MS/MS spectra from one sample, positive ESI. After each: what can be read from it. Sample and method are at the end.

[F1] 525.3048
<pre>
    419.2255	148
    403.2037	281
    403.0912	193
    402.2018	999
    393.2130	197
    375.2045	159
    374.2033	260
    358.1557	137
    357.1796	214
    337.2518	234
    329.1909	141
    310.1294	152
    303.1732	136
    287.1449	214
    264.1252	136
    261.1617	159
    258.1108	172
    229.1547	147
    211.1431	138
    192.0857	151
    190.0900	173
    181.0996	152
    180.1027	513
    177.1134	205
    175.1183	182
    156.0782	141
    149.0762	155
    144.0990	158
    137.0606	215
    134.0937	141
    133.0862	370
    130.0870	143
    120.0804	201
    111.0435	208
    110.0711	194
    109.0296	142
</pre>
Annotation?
Small ions: 133.0862 C6H13O3+, 130.0870 C6H12NO2+, 120.0804 C8H10N+. Commonly read as 133.0862 (polyethylene glycol unit), 120.0804 (phenylalanine immonium), though other structures fit. Observed at 5.2 min.

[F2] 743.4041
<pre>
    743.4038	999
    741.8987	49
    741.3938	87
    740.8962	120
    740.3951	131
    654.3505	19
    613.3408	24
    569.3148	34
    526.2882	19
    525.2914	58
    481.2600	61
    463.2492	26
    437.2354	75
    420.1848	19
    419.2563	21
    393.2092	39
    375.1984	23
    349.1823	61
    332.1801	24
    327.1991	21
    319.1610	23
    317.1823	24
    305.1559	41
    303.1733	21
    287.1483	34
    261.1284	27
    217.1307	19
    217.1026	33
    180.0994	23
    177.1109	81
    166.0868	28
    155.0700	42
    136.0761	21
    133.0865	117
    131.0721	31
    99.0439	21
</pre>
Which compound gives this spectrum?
Small ions: 136.0761 C8H10NO+, 133.0865 C6H13O3+. Commonly read as 136.0761 (tyrosine immonium), 133.0865 (polyethylene glycol unit), though other structures fit. Observed at 5.1 min.

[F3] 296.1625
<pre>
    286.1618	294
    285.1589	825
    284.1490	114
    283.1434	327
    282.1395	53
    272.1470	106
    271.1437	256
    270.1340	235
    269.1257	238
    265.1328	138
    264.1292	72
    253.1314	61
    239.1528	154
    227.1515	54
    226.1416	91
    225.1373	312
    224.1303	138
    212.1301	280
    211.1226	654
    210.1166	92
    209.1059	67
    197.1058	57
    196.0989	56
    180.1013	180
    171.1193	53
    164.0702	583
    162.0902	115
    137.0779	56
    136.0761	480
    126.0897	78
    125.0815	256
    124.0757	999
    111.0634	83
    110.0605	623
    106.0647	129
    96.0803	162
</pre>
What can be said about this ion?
Small ions: 136.0761 C8H10NO+, 110.0605 C6H8NO+, 106.0647 C7H8N+, 96.0803 C6H10N+. Commonly read as 136.0761 (tyrosine immonium), though other structures fit. Observed at 5.3 min.

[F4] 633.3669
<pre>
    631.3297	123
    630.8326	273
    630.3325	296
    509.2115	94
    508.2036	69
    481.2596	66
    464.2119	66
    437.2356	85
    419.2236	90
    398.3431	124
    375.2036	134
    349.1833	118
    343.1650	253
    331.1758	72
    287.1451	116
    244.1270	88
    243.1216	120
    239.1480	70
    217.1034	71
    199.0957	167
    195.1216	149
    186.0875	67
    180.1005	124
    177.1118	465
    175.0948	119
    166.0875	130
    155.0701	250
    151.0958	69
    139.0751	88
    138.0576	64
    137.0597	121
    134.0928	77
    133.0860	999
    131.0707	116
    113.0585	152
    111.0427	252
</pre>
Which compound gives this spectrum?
Small ions: 133.0860 C6H13O3+, 131.0707 C6H11O3+. Commonly read as 133.0860 (polyethylene glycol unit), though other structures fit. Observed at 4.9 min.

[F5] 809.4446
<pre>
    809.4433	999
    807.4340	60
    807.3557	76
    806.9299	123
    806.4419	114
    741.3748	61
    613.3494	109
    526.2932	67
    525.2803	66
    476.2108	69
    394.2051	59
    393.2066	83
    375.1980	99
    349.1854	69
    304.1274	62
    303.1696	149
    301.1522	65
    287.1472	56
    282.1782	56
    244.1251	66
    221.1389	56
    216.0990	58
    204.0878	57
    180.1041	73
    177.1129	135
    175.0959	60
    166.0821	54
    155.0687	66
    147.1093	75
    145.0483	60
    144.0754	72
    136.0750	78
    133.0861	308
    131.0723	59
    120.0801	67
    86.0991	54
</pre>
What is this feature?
Small ions: 144.0754 C5H10N3O2+, 133.0861 C6H13O3+, 120.0801 C8H10N+. Commonly read as 133.0861 (polyethylene glycol unit), 120.0801 (phenylalanine immonium), though other structures fit. Observed at 5.2 min.

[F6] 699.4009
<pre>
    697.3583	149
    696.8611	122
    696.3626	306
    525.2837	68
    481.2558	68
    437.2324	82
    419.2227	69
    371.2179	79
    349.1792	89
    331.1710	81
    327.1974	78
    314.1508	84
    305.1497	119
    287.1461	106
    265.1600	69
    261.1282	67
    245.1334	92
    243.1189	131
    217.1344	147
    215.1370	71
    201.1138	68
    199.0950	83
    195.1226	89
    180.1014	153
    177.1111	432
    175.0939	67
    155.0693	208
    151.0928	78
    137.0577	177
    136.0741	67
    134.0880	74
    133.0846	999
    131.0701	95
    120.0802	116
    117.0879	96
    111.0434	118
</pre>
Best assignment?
Small ions: 120.0802 C8H10N+. Observed at 5.0 min.

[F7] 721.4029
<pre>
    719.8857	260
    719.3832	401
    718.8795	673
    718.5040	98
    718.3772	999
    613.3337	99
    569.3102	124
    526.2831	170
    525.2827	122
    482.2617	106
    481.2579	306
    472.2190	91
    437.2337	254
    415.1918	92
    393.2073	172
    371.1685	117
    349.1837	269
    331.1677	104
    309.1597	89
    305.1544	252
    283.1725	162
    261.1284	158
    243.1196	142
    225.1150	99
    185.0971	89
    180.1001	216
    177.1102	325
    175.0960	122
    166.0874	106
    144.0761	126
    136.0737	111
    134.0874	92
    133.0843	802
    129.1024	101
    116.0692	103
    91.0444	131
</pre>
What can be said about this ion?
Small ions: 129.1024 C6H13N2O+, 116.0692 C5H10NO2+. Observed at 5.0 min.

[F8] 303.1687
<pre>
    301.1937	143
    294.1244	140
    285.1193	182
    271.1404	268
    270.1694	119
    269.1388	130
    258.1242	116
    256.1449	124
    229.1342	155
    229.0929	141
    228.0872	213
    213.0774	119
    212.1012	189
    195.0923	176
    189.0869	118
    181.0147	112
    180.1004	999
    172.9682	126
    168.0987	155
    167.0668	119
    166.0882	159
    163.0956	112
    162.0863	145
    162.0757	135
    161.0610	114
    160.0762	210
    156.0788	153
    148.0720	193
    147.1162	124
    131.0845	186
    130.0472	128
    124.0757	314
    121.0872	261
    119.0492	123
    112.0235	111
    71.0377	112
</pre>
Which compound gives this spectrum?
Ion formula probably C17H23N2O3+. A better scan would help confirm this. Observed at 5.0 min.

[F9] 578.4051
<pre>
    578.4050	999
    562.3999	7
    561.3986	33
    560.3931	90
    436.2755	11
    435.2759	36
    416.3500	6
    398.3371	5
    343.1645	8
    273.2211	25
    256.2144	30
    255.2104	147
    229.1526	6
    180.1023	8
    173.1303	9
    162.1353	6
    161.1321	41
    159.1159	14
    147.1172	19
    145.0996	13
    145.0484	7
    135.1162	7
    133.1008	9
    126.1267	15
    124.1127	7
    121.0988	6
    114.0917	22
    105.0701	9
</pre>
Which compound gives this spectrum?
[M+H]+ of C33H55NO7; probably CC1CCC2(NC1)OC1CC3C4CCC5CC(OC6OC(CO)C(O)C(O)C6O)CCC5(C)C4CCC3(C)C1C2C or a near isomer. Likely class: Steroids and steroid derivatives. Observed at 5.3 min.
Peak assignments: 105.0701 C8H9+; 114.0917 C6H12NO+; 124.1127 C8H14N+; 126.1267 C8H16N+; 133.1008 C10H13+; 135.1162 C10H15+; 145.0484 C6H9O4+; 147.1172 C11H15+; 159.1159 C12H15+; 161.1321 C12H17+; 180.1023 C10H14NO2+; 255.2104 C19H27+; 273.2211 C19H29O+; 416.3500 C27H46NO2+; 435.2759 C25H39O6+; 560.3931 C33H54NO6+ (H2O lost); 578.4050 C33H56NO7+ (precursor)
Possible structures for C33H55NO7 [M+H]+ (probability): CC1CCC2(NC1)OC1CC3C4CCC5CC(OC6OC(CO)C(O)C(O)C6O)CCC5(C)C4CCC3(C)C1C2C: 71%; other: 29%

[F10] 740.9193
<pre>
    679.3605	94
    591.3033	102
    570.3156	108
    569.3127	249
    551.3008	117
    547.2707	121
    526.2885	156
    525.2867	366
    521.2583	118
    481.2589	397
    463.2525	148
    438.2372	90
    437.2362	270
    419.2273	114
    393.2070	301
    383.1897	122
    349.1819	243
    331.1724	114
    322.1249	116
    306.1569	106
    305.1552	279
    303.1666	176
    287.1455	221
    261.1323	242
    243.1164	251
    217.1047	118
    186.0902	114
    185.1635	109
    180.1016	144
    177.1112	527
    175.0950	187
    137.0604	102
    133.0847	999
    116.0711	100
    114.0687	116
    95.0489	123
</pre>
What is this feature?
Small ions: 137.0604 C8H9O2+, 116.0711 C5H10NO2+. Observed at 5.1 min.

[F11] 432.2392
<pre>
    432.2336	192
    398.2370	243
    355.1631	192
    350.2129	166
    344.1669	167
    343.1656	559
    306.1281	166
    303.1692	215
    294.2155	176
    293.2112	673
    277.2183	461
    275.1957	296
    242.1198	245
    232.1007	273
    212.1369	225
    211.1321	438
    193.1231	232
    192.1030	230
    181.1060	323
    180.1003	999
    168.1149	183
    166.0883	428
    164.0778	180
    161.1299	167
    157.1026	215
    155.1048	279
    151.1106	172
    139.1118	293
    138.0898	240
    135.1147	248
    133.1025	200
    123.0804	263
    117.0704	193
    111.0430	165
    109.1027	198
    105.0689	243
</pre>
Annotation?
Small ions: 139.1118 C9H15O+, 117.0704 C9H9+. Observed at 5.5 min.

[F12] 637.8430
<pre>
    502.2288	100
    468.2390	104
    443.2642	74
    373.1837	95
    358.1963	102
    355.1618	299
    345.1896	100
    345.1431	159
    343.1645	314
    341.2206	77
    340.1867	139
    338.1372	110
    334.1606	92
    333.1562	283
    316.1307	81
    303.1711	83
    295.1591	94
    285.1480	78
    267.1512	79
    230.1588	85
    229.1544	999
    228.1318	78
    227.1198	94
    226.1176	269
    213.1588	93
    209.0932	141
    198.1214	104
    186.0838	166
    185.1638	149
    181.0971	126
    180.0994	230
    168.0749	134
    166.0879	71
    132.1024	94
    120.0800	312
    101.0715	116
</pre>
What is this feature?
Small ions: 132.1024 C6H14NO2+, 120.0800 C8H10N+, 101.0715 C4H9N2O+. Commonly read as 120.0800 (phenylalanine immonium), though other structures fit. Observed at 5.3 min.

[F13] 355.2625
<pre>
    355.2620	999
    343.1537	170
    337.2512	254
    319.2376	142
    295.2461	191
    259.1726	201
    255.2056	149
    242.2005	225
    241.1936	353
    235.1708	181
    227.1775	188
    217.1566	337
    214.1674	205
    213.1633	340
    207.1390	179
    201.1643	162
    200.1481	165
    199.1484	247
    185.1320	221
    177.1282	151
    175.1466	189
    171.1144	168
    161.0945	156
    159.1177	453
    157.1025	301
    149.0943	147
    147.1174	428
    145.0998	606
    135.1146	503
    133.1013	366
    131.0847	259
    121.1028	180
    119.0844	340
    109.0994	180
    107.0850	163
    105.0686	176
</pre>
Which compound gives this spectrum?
Likely formula C24H38O4 ([M+H-2H2O]+, ion C24H35O2+). Observed at 5.5 min.
Peak assignments: 105.0686 C8H9+; 107.0850 C8H11+; 119.0844 C9H11+; 131.0847 C10H11+; 133.1013 C10H13+; 145.0998 C11H13+; 147.1174 C11H15+; 175.1466 C13H19+; 177.1282 C12H17O+; 185.1320 C14H17+; 199.1484 C15H19+; 201.1643 C15H21+; 213.1633 C16H21+; 217.1566 C15H21O+; 227.1775 C17H23+; 241.1936 C18H25+; 242.2005 C18H26+•; 337.2512 C24H33O+ (H2O lost); 355.2620 C24H35O2+ (precursor)
Possible structures for C24H38O4 [M+H-2H2O]+ (probability): Apocholic acid, CC(CCC(=O)O)C1CCC2=C3CCC4CC(O)CCC4(C)C3CC(O)C21C: 30%; 7alpha,12alpha-Dihydroxy-5beta-chol-3-en-24-oic Acid, CC(CCC(=O)O)C1CCC2C3C(O)CC4C=CCCC4(C)C3CC(O)C12C: 5%; 3beta,6beta-Dihydroxychol-4-en-24-oic Acid, CC(CCC(=O)O)C1CCC2C3CC(O)C4=CC(O)CCC4(C)C3CCC12C: 5%; 3alpha,7beta-Dihydroxy-5beta-chol-22-en-24-oic Acid, CC(C=CC(=O)O)C1CCC2C3C(O)CC4CC(O)CCC4(C)C3CCC12C: 4%; other: 56%

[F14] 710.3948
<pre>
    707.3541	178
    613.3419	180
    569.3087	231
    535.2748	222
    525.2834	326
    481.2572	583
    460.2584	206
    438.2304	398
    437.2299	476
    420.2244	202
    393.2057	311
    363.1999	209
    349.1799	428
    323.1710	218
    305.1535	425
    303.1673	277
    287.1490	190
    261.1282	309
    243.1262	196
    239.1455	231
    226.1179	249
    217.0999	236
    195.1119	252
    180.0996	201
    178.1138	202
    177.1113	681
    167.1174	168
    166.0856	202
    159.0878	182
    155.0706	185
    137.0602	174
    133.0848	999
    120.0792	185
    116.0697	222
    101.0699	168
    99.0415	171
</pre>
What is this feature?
Small ions: 155.0706 C8H11O3+, 116.0697 C5H10NO2+, 101.0699 C4H9N2O+. Observed at 5.1 min.

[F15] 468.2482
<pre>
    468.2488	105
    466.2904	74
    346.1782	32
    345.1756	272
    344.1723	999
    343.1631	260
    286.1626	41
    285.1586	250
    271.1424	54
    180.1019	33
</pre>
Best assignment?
Ion formula probably C26H34N3O5+. This spectrum alone may not be enough to confirm it. Observed at 4.9 min.
Peak assignments: 271.1424 C16H19N2O2+; 285.1586 C17H21N2O2+; 343.1631 C19H23N2O4+; 344.1723 C19H24N2O4+•; 468.2488 C26H34N3O5+ (precursor)

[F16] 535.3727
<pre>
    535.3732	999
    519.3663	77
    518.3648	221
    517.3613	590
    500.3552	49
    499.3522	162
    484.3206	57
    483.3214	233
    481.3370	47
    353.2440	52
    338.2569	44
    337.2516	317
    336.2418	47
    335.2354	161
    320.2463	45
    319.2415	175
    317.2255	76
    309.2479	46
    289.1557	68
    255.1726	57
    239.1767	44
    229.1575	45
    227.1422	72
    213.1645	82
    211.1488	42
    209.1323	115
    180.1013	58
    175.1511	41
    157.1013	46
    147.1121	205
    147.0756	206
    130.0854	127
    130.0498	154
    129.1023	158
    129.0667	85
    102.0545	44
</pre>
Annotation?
Likely formula C30H50N2O6 ([M+H]+, ion C30H51N2O6+). Likely class: Steroids and steroid derivatives. Observed at 5.2 min.
Peak assignments: 102.0545 C4H8NO2+; 129.1023 C6H13N2O+; 130.0498 C5H8NO3+; 130.0854 C6H12NO2+; 147.0756 C5H11N2O3+; 147.1121 C6H15N2O2+; 157.1013 C12H13+; 180.1013 C10H14NO2+; 209.1323 C16H17+; 211.1488 C16H19+; 213.1645 C16H21+; 227.1422 C16H19O+; 229.1575 C16H21O+; 255.1726 C18H23O+; 289.1557 C16H21N2O3+; 353.2440 C19H33N2O4+; 483.3214 C29H43N2O4+ (CH8O2 lost); 499.3522 C30H47N2O4+ (2 H2O lost); 517.3613 C30H49N2O5+ (H2O lost); 535.3732 C30H51N2O6+ (precursor)
Possible structures for C30H50N2O6 [M+H]+ (probability): CC(CCC(=O)NC(CCCCN)C(=O)O)C1CCC2C3C(O)CC4CC(=O)CCC4(C)C3CC(O)C12C (in silico): 10%; other: 90%

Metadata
The study covers: Homo sapiens, Rattus norvegicus
Acquired on: maXis
Preparation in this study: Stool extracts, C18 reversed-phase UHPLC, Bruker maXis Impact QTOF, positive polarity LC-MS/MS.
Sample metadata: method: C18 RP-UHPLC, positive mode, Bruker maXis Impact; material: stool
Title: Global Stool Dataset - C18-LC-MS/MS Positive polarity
